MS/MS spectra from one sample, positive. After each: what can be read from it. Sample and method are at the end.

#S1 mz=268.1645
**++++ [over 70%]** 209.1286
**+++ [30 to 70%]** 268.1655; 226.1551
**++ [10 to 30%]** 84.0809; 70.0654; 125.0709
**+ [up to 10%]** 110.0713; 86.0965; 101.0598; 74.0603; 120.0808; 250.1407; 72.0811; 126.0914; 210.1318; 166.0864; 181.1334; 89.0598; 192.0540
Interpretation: Losses from the precursor: C2H2O to 226.1551. Ion C13H22N3O3+, likely [M+H]+ of C13H21N3O3; structure open. Class: Carboxylic acids and derivatives. (p = 0.89). Retention 1.0 min.
Chance of each structure for C13H21N3O3 [M+H]+: CC(=O)NCCCCC1NC(=O)C2CCCN2C1=O (in silico): 0.21 | other: 0.79

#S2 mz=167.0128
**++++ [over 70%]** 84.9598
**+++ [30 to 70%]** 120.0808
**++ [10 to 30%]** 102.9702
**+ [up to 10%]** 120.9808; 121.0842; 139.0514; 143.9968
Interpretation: Probably not a sample metabolite as such: calcium adduct ion, CaC5H7N2O2+. (p = 0.86). Retention 1.0 min.

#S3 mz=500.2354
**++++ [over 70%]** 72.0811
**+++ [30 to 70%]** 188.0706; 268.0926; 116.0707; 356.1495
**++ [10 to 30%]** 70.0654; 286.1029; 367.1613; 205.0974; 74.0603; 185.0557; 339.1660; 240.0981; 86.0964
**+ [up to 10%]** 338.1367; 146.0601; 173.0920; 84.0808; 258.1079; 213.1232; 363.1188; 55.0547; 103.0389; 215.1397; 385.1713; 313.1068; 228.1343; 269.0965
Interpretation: Tentative composition C21H34N5O9+. (p = 0.69). Retention 1.0 min.

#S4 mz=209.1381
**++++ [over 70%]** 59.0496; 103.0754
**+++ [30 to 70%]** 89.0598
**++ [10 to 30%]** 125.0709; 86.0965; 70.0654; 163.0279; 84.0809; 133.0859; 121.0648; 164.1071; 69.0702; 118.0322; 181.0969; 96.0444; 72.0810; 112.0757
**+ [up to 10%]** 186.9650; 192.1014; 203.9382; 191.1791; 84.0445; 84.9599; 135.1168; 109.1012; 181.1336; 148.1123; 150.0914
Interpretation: By mass alone: 164.1071 C10H14NO+, 125.0709 C6H9N2O+, 103.0754 C5H11O2+, 89.0598 C4H9O2+, 86.0965 C5H12N+, 84.0809 C5H10N+, 70.0654 C4H8N+, 59.0496 C3H7O+. Commonly read as 89.0598 (polyethylene glycol unit), 86.0965 (leucine or isoleucine immonium), 84.0809 (lysine or pipecolate immonium), though other structures fit. Retention 1.0 min.

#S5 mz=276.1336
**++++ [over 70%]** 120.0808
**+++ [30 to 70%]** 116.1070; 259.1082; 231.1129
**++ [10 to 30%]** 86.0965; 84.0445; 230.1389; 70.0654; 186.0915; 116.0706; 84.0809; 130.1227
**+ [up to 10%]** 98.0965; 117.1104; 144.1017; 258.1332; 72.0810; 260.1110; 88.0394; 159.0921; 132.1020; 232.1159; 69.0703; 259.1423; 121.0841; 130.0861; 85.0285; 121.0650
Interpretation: Losses from the precursor: NH3 to 259.1082, CH3NO to 231.1129. Tentatively tryptophylalanine, CC(NC(=O)C(N)Cc1c[nH]c2ccccc12)C(=O)O or a related isomer (C14H17N3O3, [M+H]+). Class: Carboxylic acids and derivatives. This scan alone may not settle the call. (p = 0.58). Retention 1.0 min.
Chance of each structure for C14H17N3O3 [M+H]+: tryptophylalanine, CC(NC(=O)C(N)Cc1c[nH]c2ccccc12)C(=O)O: 0.58 | Alanyl-tryptophan, CC(N)C(=O)NC(Cc1c[nH]c2ccccc12)C(=O)O: 0.04 | other: 0.38

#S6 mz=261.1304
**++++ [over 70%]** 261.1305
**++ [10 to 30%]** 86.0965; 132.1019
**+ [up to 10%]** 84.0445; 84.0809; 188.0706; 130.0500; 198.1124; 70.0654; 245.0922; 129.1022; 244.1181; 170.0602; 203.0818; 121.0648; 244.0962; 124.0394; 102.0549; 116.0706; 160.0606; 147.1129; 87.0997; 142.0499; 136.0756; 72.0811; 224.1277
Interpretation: By mass alone: 132.1019 C6H14NO2+, 129.1022 C6H13N2O+, 121.0648 C8H9O+, 86.0965 C5H12N+, 84.0809 C5H10N+, 84.0445 C4H6NO+. Commonly read as 86.0965 (leucine or isoleucine immonium), 84.0809 (lysine or pipecolate immonium), 84.0445 (glutamate or glutamine fragment), though other structures fit. Tentative formulas, best first: C8H17N6O4+ (71% of fragment height). Retention 1.0 min.

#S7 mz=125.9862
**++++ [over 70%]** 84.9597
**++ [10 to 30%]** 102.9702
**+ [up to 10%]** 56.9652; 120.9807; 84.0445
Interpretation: Probably not a sample metabolite as such: calcium adduct ion, CaC3H4NO2+. (p = 0.65). Retention 1.0 min.

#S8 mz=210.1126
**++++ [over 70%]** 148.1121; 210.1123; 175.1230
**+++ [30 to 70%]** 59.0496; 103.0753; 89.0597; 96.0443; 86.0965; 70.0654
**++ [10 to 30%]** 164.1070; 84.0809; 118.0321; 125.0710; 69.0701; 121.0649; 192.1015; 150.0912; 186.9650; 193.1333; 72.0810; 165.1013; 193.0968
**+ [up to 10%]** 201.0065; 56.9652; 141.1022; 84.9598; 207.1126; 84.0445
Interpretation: Losses from the precursor: H2O to 192.1015, CH2O2 to 164.1070, C2H4O2 to 150.0912. Ion C11H16NO3+, likely [M+H]+ of C11H15NO3; structure open. (p = 0.82). Retention 1.0 min.

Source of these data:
Source: Homo sapiens
MS platform: Q Exactive
Study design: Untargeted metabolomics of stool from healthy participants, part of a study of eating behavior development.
Sample: material: stool; extract: ethanol-water (9:1); clinical group: healthy; method: C18 RP-UHPLC, Q Exactive, positive mode
Title: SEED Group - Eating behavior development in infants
Keywords: Metabolomics
MassIVE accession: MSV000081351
